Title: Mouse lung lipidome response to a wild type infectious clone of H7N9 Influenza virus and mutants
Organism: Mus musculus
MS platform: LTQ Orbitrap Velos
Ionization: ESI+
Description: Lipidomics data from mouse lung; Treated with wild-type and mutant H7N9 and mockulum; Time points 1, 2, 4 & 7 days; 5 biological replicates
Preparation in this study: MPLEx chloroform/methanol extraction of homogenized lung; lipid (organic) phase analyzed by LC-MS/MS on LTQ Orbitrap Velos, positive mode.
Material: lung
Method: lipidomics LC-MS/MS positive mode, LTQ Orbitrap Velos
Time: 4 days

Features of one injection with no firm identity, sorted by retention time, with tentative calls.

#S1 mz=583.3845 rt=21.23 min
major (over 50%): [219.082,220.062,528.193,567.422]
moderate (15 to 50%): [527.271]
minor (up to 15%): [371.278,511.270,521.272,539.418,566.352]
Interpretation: Best ion formula, uncertain: C33H51N4O5+. This ion alone may not settle the call.

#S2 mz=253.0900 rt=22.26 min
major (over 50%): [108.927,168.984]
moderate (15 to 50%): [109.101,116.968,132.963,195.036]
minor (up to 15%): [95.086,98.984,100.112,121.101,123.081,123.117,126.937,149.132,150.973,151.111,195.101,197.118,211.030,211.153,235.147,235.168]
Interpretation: Fragments with one fitting formula: 123.117 C9H15+, 123.081 C8H11O+, 121.101 C9H13+, 109.101 C8H13+, 95.086 C7H11+.

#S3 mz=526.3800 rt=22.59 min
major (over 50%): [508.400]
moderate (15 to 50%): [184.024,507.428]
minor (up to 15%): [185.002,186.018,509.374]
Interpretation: Best ion formula, uncertain: C26H55NO7P+. The selected precursor is its M+2 isotope peak.

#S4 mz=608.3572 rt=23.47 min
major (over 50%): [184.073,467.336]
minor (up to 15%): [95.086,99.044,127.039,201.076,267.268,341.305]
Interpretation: Best ion formula, uncertain: C29H55NO10P+.

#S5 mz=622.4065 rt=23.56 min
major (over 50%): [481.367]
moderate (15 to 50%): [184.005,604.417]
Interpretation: Best ion formula, uncertain: C31H61NO9P+.

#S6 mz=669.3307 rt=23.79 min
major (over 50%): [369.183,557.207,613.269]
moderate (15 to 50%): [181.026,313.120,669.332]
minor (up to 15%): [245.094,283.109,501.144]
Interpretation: Losses from the precursor: C4H8 to 613.269. Formula candidates: C41H46N2NaO5+ (score 0.16, explains 100%).

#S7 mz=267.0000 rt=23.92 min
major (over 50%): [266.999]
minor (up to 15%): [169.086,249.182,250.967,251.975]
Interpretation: Reads as inorganic or metal-containing ion. This scan alone may not settle the call.

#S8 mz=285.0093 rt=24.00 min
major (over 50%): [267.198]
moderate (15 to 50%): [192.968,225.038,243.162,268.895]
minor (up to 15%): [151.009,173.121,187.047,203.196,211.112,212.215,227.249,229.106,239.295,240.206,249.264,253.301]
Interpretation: Reads as inorganic or metal-containing ion. This scan alone may not settle the call.

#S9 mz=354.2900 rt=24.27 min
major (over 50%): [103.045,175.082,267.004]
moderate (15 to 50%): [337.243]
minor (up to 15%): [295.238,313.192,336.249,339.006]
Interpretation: Reads as siloxane background ion. This scan alone may not settle the call.

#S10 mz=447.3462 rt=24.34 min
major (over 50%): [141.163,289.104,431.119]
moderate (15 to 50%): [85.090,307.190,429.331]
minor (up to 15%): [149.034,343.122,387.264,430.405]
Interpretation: Best ion formula, uncertain: C28H47O4+. Much of the strong signal is not assigned to this ion.

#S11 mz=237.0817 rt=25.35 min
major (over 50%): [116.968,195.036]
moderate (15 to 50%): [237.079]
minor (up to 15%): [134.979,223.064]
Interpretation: Reads as calcium adduct ion (CaC8H21O3S+).

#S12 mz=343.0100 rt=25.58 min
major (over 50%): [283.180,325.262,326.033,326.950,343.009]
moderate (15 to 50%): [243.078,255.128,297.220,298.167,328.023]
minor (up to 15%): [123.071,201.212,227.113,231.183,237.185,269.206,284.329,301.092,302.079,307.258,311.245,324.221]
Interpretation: Reads as inorganic or metal-containing ion. This scan alone may not settle the call.

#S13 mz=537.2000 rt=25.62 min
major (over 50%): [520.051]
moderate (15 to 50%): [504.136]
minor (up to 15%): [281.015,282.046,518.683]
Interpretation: Reads as siloxane background ion. This scan alone may not settle the call.

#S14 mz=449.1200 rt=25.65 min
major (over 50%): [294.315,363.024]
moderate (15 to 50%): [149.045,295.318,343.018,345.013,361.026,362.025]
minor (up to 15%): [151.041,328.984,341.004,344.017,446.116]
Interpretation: Reads as metal adduct ion.

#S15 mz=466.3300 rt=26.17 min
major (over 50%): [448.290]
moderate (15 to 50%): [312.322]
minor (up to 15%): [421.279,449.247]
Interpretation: The ion is C23H49NO6P+. This scan alone may not settle the call.
